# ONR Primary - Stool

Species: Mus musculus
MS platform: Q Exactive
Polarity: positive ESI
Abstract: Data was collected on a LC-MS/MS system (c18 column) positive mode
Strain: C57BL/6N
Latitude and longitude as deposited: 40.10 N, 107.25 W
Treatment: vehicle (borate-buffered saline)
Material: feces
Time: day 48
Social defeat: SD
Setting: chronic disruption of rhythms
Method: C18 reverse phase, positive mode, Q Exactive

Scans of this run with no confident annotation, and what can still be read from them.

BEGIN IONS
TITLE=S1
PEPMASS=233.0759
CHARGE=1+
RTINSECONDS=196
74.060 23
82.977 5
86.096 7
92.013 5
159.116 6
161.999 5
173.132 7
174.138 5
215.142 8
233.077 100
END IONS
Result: Low-mass fragments fit 74.060 C3H8NO+. No confident formula. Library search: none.

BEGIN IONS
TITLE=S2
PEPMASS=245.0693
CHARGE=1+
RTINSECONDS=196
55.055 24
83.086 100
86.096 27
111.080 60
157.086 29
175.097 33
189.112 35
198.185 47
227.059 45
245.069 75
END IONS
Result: Reads as metal adduct ion. A better scan would help confirm this. (p = 0.90)

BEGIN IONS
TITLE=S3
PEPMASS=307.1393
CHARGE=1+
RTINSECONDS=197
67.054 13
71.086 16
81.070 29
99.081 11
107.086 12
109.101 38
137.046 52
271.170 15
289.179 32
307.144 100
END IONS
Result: Low-mass fragments fit 109.101 C8H13+, 107.086 C8H11+, 99.081 C6H11O+, 81.070 C6H9+, 71.086 C5H11+, 67.054 C5H7+. No confident formula. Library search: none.

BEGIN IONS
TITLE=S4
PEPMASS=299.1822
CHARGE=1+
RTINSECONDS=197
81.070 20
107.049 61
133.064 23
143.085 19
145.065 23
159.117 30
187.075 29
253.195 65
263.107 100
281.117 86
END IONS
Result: Low-mass fragments fit 159.117 C12H15+, 143.085 C11H11+, 81.070 C6H9+. No confident formula. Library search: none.

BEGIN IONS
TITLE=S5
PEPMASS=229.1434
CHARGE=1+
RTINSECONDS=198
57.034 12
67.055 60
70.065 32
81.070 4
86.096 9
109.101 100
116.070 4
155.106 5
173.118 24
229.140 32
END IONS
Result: Low-mass fragments fit 173.118 C9H17O3+, 109.101 C8H13+, 86.096 C5H12N+, 70.065 C4H8N+, 67.055 C5H7+, 57.034 C3H5O+. Commonly read as 70.065 (proline immonium), though other structures fit. No confident formula. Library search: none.

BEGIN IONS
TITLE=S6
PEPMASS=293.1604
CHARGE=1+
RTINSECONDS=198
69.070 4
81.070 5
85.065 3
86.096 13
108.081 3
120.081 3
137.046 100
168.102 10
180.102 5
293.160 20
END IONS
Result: Formula candidates: C14H21N4O3+ (87% of fragment height). Top candidate: [M+H]+ of C14H20N4O3. Assuming C14H21N4O3+: peaks explained: 168.102 C9H14NO2+, 137.046 C5H5N4O+, 86.096 C5H12N+. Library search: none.

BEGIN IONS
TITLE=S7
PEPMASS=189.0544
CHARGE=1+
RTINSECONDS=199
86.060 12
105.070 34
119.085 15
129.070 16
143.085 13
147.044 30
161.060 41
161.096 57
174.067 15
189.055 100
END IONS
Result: Precursor loses CO to 161.060, C2H2O to 147.044. Low-mass fragments fit 129.070 C10H9+, 86.060 C4H8NO+. No confident formula. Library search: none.

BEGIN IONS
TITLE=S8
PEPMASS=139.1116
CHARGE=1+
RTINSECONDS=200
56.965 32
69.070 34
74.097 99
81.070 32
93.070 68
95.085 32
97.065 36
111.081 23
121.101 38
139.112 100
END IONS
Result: Precursor loses H2O to 121.101, C2H4 to 111.081, C3H6 to 97.065, C2H6O to 93.070. Assigned ions: 121.101 C9H13+, 97.065 C6H9O+, 95.085 C7H11+, 93.070 C7H9+, 81.070 C6H9+, 69.070 C5H9+. Ion formula C9H15O+; adduct and structure open. (p = 1.00)

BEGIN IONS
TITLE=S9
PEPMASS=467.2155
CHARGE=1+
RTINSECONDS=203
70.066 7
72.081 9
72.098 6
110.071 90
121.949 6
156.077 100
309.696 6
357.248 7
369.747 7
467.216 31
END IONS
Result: Ion formula C24H32N2NaO6+; adduct and structure open. This ion alone may not settle the call.

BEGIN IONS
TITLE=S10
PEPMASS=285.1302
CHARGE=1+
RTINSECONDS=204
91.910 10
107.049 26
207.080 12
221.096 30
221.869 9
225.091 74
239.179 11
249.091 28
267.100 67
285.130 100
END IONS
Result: Likely calcium adduct ion: CaC12H25N2OS+. (p = 0.55)

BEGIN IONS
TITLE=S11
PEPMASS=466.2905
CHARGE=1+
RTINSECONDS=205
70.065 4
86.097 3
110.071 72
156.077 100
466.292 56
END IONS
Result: Ion formula probably C24H40N3O6+. Class: Carboxylic acids and derivatives. A better scan would help confirm this. (p = 0.78)

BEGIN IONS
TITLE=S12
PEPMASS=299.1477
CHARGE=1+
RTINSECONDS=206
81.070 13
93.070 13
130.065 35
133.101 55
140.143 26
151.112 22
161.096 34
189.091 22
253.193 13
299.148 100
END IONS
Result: Low-mass fragments fit 151.112 C10H15O+, 140.143 C9H18N+, 133.101 C10H13+, 130.065 C9H8N+, 93.070 C7H9+, 81.070 C6H9+. Commonly read as 130.065 (indole methylene), though other structures fit. No confident formula. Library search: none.

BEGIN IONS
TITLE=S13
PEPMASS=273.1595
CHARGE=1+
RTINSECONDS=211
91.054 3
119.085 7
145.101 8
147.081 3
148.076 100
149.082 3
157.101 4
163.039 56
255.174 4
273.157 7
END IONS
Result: Ion formula probably C16H21N2O2+. A better scan would help confirm this. (p = 0.82)

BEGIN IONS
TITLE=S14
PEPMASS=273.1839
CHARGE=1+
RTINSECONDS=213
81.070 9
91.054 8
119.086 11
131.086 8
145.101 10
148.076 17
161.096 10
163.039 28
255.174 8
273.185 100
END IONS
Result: Precursor loses H2O to 255.174. Fragment formulas: 161.096 C11H13O+, 145.101 C11H13+, 119.086 C9H11+, 81.070 C6H9+. Ion formula probably C18H25O2+. (p = 0.55)

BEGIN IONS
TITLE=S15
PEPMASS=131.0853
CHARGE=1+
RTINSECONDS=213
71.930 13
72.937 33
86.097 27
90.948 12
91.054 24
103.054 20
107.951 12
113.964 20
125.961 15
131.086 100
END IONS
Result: Precursor loses C2H4 to 103.054. Low-mass fragments fit 103.054 C8H7+, 91.054 C7H7+. Commonly read as 91.054 (benzyl or tropylium), though other structures fit. No confident formula. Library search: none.

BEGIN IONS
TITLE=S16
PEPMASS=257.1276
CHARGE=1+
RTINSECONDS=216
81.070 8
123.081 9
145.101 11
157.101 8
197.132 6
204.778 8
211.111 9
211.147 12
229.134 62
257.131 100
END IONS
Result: Formula candidates: C15H17N2O2+ (59% of fragment height). Top candidate: [M+H]+ of C15H16N2O2. Assuming C15H17N2O2+: fragments: 229.134 C14H17N2O+, 157.101 C12H13+, 145.101 C11H13+, 123.081 C8H11O+, 81.070 C6H9+. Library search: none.

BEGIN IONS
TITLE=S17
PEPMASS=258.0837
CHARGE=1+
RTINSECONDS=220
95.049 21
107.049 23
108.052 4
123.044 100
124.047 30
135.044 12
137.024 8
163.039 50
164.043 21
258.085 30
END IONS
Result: Ion formula probably C15H13O4+. The selected precursor is its M+1 isotope peak. (p = 0.57)

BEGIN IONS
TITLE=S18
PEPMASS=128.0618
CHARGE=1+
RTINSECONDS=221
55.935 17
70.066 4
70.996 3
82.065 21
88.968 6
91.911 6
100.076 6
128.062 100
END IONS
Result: Reads as inorganic or metal-containing ion. A better scan would help confirm this. (p = 0.78)

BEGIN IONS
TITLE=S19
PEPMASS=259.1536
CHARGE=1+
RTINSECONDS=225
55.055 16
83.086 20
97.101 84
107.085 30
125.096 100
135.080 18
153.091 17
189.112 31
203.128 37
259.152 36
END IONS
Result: Precursor loses C6H10O5 to 97.101. Assigned ions: 203.128 C10H19O4+, 189.112 C9H17O4+, 125.096 C8H13O+, 97.101 C7H13+. Likely formula C13H22O5 ([M+H]+, ion C13H23O5+). Class: Fatty Acyls. (p = 0.87).
Structure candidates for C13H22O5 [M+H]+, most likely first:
- COC(=O)CCCCCCCC(=O)OCC1CO1 (in silico), p=5%
- 9-[(3-methyloxiran-2-yl)methoxy]-9-oxononanoic acid, CC1OC1COC(=O)CCCCCCCC(=O)O, p=4%
- 10-(oxiran-2-ylmethoxy)-10-oxodecanoic acid, O=C(O)CCCCCCCCC(=O)OCC1CO1, p=3%
- none of these, p=88%

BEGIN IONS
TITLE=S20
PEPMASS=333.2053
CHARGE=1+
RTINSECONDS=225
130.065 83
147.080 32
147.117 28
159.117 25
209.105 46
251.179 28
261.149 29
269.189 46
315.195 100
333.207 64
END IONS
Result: Precursor loses H2O to 315.195, CH2O2 + H2O to 269.189. Main product ions: 315.195 C20H27O3+, 269.189 C19H25O+, 261.149 C16H21O3+, 147.080 C10H11O+. Likely formula C20H28O4 ([M+H]+, ion C20H29O4+). (p = 0.84)

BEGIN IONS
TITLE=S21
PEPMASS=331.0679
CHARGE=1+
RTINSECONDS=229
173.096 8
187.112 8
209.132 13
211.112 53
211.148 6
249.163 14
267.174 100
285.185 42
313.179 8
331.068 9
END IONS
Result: Ion formula C17H12N2NaO4+; adduct and structure open. This ion alone may not settle the call. Much of the strong signal is not assigned to this ion.

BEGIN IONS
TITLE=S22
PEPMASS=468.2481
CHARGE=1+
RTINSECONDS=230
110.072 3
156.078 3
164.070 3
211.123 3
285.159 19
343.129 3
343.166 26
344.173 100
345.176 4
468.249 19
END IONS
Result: Ion formula probably C26H34N3O5+. The call may need more than this one scan. (p = 0.78)

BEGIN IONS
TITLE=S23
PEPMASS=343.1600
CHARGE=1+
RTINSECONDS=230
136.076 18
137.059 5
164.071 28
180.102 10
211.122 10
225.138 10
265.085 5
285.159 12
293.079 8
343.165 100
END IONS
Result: Low-mass fragments fit 136.076 C8H10NO+. Commonly read as 136.076 (tyrosine immonium), though other structures fit. No confident formula. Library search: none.

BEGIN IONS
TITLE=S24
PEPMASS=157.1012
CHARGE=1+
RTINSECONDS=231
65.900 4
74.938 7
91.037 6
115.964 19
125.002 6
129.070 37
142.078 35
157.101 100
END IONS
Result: Precursor loses C2H4 to 129.070. Ion formula probably C12H13+. Possibly formed in the source. (p = 0.59)

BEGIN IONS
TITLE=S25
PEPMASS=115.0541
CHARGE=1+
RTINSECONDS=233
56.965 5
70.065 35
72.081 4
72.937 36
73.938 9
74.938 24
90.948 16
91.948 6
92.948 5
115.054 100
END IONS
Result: No confident formula. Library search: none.

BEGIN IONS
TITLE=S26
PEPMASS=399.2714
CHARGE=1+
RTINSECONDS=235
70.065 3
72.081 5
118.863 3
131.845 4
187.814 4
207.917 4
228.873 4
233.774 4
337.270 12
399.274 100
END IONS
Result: Low-mass fragments fit 72.081 C4H10N+, 70.065 C4H8N+. Commonly read as 70.065 (proline immonium), though other structures fit. No confident formula. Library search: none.

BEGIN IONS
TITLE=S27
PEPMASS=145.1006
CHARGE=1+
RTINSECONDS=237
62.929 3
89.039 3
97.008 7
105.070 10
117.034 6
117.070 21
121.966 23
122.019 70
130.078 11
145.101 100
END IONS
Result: Precursor loses C2H4 to 117.070. Ion formula C11H13+; adduct and structure open. A better scan would help confirm this.

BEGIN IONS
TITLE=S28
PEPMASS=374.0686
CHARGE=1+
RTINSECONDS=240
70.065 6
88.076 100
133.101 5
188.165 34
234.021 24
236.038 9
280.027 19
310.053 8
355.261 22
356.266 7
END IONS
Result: Low-mass fragments fit 133.101 C10H13+, 88.076 C4H10NO+, 70.065 C4H8N+. No confident formula. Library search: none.

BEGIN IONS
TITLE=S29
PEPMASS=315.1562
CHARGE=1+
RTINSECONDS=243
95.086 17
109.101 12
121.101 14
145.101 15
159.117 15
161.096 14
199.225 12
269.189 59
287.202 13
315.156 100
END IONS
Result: Fragment formulas: 159.117 C12H15+, 95.086 C7H11+. Ion formula probably C17H24NaO4+.

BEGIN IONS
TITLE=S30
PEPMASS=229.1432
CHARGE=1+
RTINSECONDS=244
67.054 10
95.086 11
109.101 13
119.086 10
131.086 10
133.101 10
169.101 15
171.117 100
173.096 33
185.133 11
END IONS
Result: Ion formula C12H21O4+; adduct and structure open. A better scan would help confirm this.

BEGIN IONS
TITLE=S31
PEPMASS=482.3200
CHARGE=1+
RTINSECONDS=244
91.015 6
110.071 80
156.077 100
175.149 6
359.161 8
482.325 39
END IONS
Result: Ion formula probably C25H44N3O6+. A better scan would help confirm this. (p = 0.70)

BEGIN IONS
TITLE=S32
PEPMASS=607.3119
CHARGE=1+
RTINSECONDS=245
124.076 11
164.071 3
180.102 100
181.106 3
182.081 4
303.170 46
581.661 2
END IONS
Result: Peaks explained: 303.170 C17H23N2O3+, 180.102 C10H14NO2+, 124.076 C7H10NO+. Ion formula probably C33H43N4O7+. (p = 0.72)

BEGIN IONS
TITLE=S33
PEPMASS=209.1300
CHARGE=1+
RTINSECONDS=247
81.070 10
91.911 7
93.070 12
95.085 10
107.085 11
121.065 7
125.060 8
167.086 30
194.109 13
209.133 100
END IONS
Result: Low-mass fragments fit 125.060 C7H9O2+, 121.065 C8H9O+, 107.085 C8H11+, 95.085 C7H11+, 93.070 C7H9+, 81.070 C6H9+. No confident formula. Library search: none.

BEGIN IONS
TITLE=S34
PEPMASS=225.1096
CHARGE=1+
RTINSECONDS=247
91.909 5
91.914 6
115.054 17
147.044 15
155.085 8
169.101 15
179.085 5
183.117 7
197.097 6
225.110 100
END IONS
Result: No confident formula. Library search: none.
